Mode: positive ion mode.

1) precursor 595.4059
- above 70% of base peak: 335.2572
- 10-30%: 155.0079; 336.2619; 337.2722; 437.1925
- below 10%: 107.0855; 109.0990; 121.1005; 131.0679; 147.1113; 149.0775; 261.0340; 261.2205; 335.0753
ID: By mass alone: 121.1005 C9H13+, 107.0855 C8H11+. It comes off at 6.3 min.

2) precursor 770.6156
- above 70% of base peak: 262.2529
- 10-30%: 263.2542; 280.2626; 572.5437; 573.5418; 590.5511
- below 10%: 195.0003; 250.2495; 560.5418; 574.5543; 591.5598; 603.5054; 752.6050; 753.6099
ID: Ion formula C44H84NO9+; adduct and structure open. It comes off at 11.0 min.

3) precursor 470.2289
- above 70% of base peak: 163.0377 [C9H7O3+]; 220.0959 [C12H14NO3+]
- 30-70%: 308.1977 [C21H26NO+ (C4H6N2O5 lost)]
- 10-30%: 237.1212 [C12H17N2O3+]; 291.1685 [C16H23N2O3+ (C9H9NO3 lost)]; 309.2007; 470.2315
- below 10%: 72.0805 [C4H10N+]; 135.0335; 145.0263 [C9H5O2+]; 164.0390; 221.0977; 292.1743
ID: [M+H]+ of C25H31N3O6; a weak lead is NCCCN(CCCCNC(=O)C=Cc1ccc(O)c(O)c1)C(=O)C=Cc1ccc(O)c(O)c1 or something close to it. Estimated probability 0.52. It comes off at 3.5 min.
Possible structures for C25H31N3O6 [M+H]+ (probability): Di-caffeoyl-spermidine, O=C(C=Cc1ccc(O)c(O)c1)NCCCCNCCCNC(=O)C=Cc1ccc(O)c(O)c1 (0.30) | NCCCCN(CCCNC(=O)C=Cc1ccc(O)c(O)c1)C(=O)C=Cc1ccc(O)c(O)c1 (0.11) | NCCCN(CCCCNC(=O)C=Cc1ccc(O)c(O)c1)C(=O)C=Cc1ccc(O)c(O)c1 (0.06) | not listed (0.53)

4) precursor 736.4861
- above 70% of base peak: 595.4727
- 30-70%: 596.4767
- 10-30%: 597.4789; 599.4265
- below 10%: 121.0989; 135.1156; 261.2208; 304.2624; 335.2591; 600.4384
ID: Ion formula C41H71NO8P+; adduct and structure open. It comes off at 9.7 min.

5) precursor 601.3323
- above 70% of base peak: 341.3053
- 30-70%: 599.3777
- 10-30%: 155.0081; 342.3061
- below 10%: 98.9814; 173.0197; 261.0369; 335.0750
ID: Ion formula C27H54O12P+; adduct and structure open. A better scan would help confirm this. It comes off at 7.4 min.

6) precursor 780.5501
- above 70% of base peak: 184.0727
- 30-70%: 146.9800 [C2H5NaO4P+]; 780.5501 [C42H80NNaO8P+ precursor]
- 10-30%: 597.4845; 598.4918; 721.4785; 722.4795
- below 10%: 86.0958 [C5H12N+]; 263.2372; 575.5046; 576.5038; 723.4820
ID: Ion formula probably C42H80NNaO8P+. Class: Glycerophospholipids. Estimated probability 0.62. It comes off at 9.0 min.

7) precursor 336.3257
- above 70% of base peak: 336.3251 [C22H42NO+ precursor]
- 10-30%: 98.0578 [C5H8NO+]
- below 10%: 72.0796 [C4H10N+]; 126.0897 [C7H12NO+]; 140.1073; 154.1200 [C9H16NO+ (C13H26 lost)]; 168.1346; 182.1511 [C11H20NO+ (C11H22 lost)]; 196.1683 [C12H22NO+ (C10H20 lost)]
ID: A weak lead: FA 18:1 amide of pyrrolidine, C22H41NO, [M+H]+. Estimated probability 0.56. It comes off at 9.5 min.

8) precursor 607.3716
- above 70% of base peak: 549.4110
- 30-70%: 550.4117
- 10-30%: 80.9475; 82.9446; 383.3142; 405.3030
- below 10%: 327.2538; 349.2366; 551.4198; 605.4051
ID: Ion formula probably C36H57KO3P+. This ion alone may not settle the call. Much of the strong signal is not assigned to this ion. It comes off at 11.2 min.

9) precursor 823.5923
- above 70% of base peak: 823.5930 [C44H85N2NaO8P+ precursor]
- 10-30%: 525.3400
- below 10%: 184.0734 [C12H10NO+]; 185.0693; 338.2728; 526.3443; 527.3455
ID: Ion formula probably C44H85N2NaO8P+. This ion alone may not settle the call. Estimated probability 0.63. It comes off at 9.6 min.

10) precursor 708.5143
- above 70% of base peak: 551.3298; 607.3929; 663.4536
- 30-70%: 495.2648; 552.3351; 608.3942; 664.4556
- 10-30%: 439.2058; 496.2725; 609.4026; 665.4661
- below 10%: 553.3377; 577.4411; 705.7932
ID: Mass differences fit C2H7N to 663.4536. Formula candidates: C37H75NO9P+, score 0.21. It comes off at 11.8 min.

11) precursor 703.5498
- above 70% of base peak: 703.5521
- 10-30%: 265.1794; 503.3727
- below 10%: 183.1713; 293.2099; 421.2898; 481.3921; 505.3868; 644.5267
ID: Formula candidates: C43H75O7+, score 0.70. If right, neutral C43H74O7, [M+H]+. Assuming C43H75O7+: fragments: 505.3868 C31H53O5+, 503.3727 C31H51O5+, 421.2898 C25H41O5+, 293.2099 C18H29O3+, 265.1794 C16H25O3+, 183.1713 C12H23O+. It comes off at 12.7 min.

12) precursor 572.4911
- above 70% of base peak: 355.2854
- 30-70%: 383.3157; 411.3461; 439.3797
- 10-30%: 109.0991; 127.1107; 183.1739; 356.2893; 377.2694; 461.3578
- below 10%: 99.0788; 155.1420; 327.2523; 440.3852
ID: Ion formula C33H66NO6+; adduct and structure open. It comes off at 11.7 min.

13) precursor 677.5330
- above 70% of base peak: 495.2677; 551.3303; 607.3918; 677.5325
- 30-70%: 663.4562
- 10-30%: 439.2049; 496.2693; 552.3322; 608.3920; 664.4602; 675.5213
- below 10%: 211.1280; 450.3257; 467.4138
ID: Ion formula probably C39H74NaO7+. Much of the strong signal is not assigned to this ion. It comes off at 11.8 min.

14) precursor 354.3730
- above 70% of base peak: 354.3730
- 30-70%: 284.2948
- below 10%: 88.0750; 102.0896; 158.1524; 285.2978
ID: Ion formula C23H48NO+; adduct and structure open. It comes off at 10.1 min.

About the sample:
Source given for the study: food metagenome
Mass spectrometer: maXis
Preparation in this study: Ethanol extraction of food; C18 reversed-phase UHPLC, Bruker maXis Impact QTOF, positive polarity LC-MS/MS.
Sample: method: C18 RP-UHPLC, positive mode, maXis Impact; extract: ethanol; material: Coconut_candy_chocolate_covered
Study: GFOP - Food - Plate23 candy complex
Tags: Global FoodOmics, GFOP, food, candy, complex foods, metabolome
